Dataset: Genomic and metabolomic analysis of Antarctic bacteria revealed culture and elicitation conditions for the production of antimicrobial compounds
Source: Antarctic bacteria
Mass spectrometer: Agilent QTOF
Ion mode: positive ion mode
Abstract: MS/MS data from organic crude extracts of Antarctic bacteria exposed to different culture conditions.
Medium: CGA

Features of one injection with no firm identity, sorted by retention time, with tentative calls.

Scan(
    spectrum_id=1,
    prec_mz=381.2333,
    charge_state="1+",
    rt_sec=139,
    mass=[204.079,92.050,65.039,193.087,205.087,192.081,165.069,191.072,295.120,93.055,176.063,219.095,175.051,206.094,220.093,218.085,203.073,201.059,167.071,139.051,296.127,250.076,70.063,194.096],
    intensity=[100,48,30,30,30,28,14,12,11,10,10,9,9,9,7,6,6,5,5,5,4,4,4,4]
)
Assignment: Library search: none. No formula scored well. Fragments with one fitting formula: 92.050 C6H6N+, 65.039 C5H5+.

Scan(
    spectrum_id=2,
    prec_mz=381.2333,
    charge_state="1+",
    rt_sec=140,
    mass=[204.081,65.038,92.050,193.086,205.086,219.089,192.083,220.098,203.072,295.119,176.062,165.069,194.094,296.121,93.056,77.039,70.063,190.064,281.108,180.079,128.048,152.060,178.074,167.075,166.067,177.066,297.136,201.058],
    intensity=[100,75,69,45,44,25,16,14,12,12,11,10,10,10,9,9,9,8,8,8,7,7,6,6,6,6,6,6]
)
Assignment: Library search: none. Tentative formulas, best first: C27H29N2+ (88% of fragment height). Fragments with one fitting formula: 92.050 C6H6N+, 77.039 C6H5+, 70.063 C4H8N+.

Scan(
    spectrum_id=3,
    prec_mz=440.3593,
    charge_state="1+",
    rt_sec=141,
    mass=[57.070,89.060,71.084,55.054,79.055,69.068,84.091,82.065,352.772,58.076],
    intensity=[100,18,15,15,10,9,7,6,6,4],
    annotation=["C4H9+","C4H9O2+","C5H11+","C4H7+","C6H7+","C5H9+","","","",""]
)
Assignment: Ion C22H50NO7+, likely [M+NH4]+ of C22H46O7; structure open.
Possible structures for C22H46O7 [M+NH4]+ (probability): CCCCCCCCCCOCCOCCOCCOCCOCCOCCO: 50%; something else: 50%

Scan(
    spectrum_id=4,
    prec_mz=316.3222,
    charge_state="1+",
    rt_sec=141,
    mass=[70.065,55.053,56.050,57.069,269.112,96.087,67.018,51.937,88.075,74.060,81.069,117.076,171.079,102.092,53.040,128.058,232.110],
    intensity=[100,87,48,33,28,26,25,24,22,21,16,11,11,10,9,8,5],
    annotation=["","C4H7+","","C4H9+","","","","","","","C6H9+","","","","C4H5+","",""]
)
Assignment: Tentative composition C19H42NO2+. This scan alone may not settle the call.

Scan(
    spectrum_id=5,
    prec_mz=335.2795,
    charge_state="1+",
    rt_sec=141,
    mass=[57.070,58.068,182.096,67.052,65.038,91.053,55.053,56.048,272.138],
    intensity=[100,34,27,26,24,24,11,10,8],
    annotation=["C4H9+","","","C5H7+","C5H5+","C7H7+","C4H7+","",""]
)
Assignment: Ion C18H39O5+, likely [M+H]+ of C18H38O5; structure open. This scan alone may not settle the call.
Possible structures for C18H38O5 [M+H]+ (probability): 2-[2-[2-(2-decoxyethoxy)ethoxy]ethoxy]ethanol, CCCCCCCCCCOCCOCCOCCOCCO: 31%; 2-[2-(2-dodecylperoxyethoxy)ethoxy]ethanol, CCCCCCCCCCCCOOCCOCCOCCO: 3%; something else: 66%

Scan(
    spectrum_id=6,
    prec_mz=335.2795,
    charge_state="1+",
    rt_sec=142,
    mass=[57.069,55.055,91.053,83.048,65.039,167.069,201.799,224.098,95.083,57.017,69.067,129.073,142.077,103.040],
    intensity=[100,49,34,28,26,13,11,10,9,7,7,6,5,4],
    annotation=["C4H9+","C4H7+","C7H7+","C5H7O+","C5H5+","","","","","","","","","C4H7O3+"]
)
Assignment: Ion C18H39O5+, likely [M+H]+ of C18H38O5; structure open. Likely class: Organooxygen compounds. This scan alone may not settle the call.
Possible structures for C18H38O5 [M+H]+ (probability): 2-[2-[2-(2-decoxyethoxy)ethoxy]ethoxy]ethanol, CCCCCCCCCCOCCOCCOCCOCCO: 42%; 2-[2-[2-[2-(3-methylnonoxy)ethoxy]ethoxy]ethoxy]ethanol, CCCCCCC(C)CCOCCOCCOCCOCCO: 5%; something else: 53%

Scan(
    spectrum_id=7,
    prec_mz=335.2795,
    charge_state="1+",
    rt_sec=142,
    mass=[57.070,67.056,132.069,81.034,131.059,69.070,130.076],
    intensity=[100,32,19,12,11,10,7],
    annotation=["C4H9+","C5H7+","","C5H5O+","","C5H9+",""]
)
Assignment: Ion C18H39O5+, likely [M+H]+ of C18H38O5; structure open. This scan alone may not settle the call.
Possible structures for C18H38O5 [M+H]+ (probability): 2-[2-[2-(2-decoxyethoxy)ethoxy]ethoxy]ethanol, CCCCCCCCCCOCCOCCOCCOCCO: 42%; 2-[2-[2-[2-(3-methylnonoxy)ethoxy]ethoxy]ethoxy]ethanol, CCCCCCC(C)CCOCCOCCOCCOCCO: 5%; something else: 53%

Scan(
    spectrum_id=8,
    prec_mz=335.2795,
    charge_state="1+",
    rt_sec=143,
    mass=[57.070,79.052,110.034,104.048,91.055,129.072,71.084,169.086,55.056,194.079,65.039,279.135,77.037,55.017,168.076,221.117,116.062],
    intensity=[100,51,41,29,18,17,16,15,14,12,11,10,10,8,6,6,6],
    annotation=["C4H9+","C6H7+","","","C7H7+","","C5H11+","","","","C5H5+","","","C3H3O+","","",""]
)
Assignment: Ion C18H39O5+, likely [M+H]+ of C18H38O5; structure open. This scan alone may not settle the call.
Possible structures for C18H38O5 [M+H]+ (probability): 2-[2-[2-(2-decoxyethoxy)ethoxy]ethoxy]ethanol, CCCCCCCCCCOCCOCCOCCOCCO: 42%; 2-[2-[2-[2-(3-methylnonoxy)ethoxy]ethoxy]ethoxy]ethanol, CCCCCCC(C)CCOCCOCCOCCOCCO: 5%; something else: 53%
